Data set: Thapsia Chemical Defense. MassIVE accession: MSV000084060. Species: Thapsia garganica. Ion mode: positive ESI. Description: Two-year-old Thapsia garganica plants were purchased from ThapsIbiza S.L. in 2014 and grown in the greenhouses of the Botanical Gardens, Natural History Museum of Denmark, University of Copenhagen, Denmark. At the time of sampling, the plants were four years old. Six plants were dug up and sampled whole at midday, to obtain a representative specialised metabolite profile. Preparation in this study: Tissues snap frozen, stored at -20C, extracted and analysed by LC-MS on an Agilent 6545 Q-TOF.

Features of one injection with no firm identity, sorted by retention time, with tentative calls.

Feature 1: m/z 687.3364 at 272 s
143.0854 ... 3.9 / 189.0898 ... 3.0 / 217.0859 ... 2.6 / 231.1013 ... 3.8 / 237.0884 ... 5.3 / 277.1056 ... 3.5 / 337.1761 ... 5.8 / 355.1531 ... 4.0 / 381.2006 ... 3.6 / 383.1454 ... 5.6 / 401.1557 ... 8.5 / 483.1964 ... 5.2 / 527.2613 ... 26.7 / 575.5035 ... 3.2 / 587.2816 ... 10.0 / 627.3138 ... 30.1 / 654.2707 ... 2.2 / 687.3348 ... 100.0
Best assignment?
[M+Na]+ of C35H52O12; a weak lead is CC=C(C)C(=O)OC1C(C)=C2C(C1OC(=O)CCCCCCC)C(C)(OC(C)=O)CC(OC(=O)C(C)CC)C1(O)C2OC(=O)C1(C)O or something close to it. Class: Carboxylic acids and derivatives.
Candidates for C35H52O12 [M+Na]+, with the chance of each: CC=C(C)C(=O)OC1C(C)=C2C(C1OC(=O)CCCCCCC)C(C)(OC(C)=O)CC(OC(=O)C(C)CC)C1(O)C2OC(=O)C1(C)O (0.22) | CC=C(C)C(=O)OC1C(C)=C2C(C1OC(=O)CCCC(C)CC)C(C)(OC(C)=O)CC(OC(=O)C(C)CC)C1(O)C2OC(=O)C1(C)O (0.07) | CC=C(C)C(=O)OC1C(C)=C2C(C1OC(=O)CCCCC(C)C)C(C)(OC(C)=O)CC(OC(=O)C(C)CC)C1(O)C2OC(=O)C1(C)O (0.03) | none of these (0.68)
Peak assignments: 143.0854: C11H11+ | 189.0898: C12H13O2+ | 217.0859: C13H13O3+ | 231.1013: C14H15O3+ | 237.0884: C14H14NaO2+ | 337.1761: C20H26NaO3+ | 381.2006: C22H30NaO4+ | 483.1964: C25H32NaO8+ | 687.3348: precursor

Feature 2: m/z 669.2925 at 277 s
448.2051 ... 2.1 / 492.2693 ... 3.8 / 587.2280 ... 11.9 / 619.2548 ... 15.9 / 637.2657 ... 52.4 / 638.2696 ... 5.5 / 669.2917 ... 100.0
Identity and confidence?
Ion C37H41N4O8+, likely [M+H]+ of C37H40N4O8; structure open. A better scan would help confirm this.
Peak assignments: 587.2280: C35H31N4O5+ loss of C2H10O3 | 619.2548: C36H35N4O6+ loss of CH6O2 | 637.2657: C36H37N4O7+ loss of CH4O | 669.2917: precursor

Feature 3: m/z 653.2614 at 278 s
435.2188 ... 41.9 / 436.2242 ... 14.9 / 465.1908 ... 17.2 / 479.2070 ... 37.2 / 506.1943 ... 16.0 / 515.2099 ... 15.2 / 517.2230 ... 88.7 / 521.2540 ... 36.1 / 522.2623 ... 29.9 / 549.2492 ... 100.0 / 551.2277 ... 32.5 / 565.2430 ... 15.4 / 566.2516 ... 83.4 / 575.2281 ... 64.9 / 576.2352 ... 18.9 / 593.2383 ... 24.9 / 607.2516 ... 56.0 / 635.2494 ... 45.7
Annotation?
Tentative composition C36H37N4O8+.
Peak assignments: 435.2188: C28H27N4O+ | 522.2623: C34H36NO4+ | 551.2277: C32H31N4O5+ | 565.2430: C33H33N4O5+ loss of C3H4O3 | 575.2281: C34H31N4O5+ loss of C2H6O3 | 593.2383: C34H33N4O6+ loss of C2H4O2 | 607.2516: C35H35N4O6+ loss of CH2O2 | 635.2494: C36H35N4O7+ loss of H2O

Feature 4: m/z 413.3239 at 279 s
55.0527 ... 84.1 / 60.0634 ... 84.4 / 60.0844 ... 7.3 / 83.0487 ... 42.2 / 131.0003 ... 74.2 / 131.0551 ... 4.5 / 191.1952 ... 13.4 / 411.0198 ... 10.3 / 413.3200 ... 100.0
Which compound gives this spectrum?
Tentative composition C22H46NaO5+. A better scan would help confirm this. Some main peaks are unassigned, so the spectrum may be mixed.

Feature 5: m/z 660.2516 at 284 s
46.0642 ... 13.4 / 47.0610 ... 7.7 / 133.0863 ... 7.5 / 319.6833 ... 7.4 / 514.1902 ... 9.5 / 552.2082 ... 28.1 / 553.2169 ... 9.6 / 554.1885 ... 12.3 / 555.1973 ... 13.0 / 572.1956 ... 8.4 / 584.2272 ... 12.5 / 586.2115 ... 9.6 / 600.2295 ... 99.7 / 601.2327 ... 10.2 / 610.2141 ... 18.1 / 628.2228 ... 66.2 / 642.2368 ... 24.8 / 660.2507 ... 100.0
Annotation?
Precursor loses H2O to 642.2368, CH4O to 628.2228, C2H4O2 to 600.2295. By mass alone: 133.0863 C6H13O3+, 46.0642 C2H8N+. Formula: undetermined. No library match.

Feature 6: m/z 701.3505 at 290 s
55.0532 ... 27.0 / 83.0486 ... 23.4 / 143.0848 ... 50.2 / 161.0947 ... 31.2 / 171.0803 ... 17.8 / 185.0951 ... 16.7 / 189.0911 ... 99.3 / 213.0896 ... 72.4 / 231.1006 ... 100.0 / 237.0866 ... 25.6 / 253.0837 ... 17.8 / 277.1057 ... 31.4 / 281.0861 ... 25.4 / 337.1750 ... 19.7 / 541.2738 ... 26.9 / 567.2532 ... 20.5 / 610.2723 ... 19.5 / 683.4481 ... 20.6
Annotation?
Tentative composition C36H54NaO12+. A better scan would help confirm this.
Peak assignments: 55.0532: C4H7+ | 83.0486: C5H7O+ | 143.0848: C11H11+ | 161.0947: C11H13O+ | 171.0803: C12H11O+ | 185.0951: C13H13O+ | 189.0911: C12H13O2+ | 231.1006: C14H15O3+ | 237.0866: C14H14NaO2+ | 281.0861: C10H17O9+ | 337.1750: C20H26NaO3+ | 541.2738: C29H42NaO8+ | 567.2532: C30H40NaO9+

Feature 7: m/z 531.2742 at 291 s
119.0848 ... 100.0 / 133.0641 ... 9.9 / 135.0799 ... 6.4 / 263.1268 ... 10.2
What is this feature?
Tentative composition C33H39O6+. This ion alone may not settle the call.
Peak assignments: 119.0848: C9H11+ | 133.0641: C9H9O+ | 135.0799: C9H11O+ | 263.1268: C15H19O4+

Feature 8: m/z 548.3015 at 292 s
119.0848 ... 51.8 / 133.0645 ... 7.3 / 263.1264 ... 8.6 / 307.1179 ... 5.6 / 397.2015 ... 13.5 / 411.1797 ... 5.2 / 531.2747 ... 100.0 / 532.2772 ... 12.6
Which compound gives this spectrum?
Ion C33H42NO6+, likely [M+NH4]+ of C33H38O6; structure open.
Peak assignments: 119.0848: C9H11+ | 133.0645: C9H9O+ | 263.1264: C15H19O4+ | 307.1179: C16H19O6+ | 397.2015: C24H29O5+ | 411.1797: C24H27O6+ | 531.2747: C33H39O6+ loss of NH3
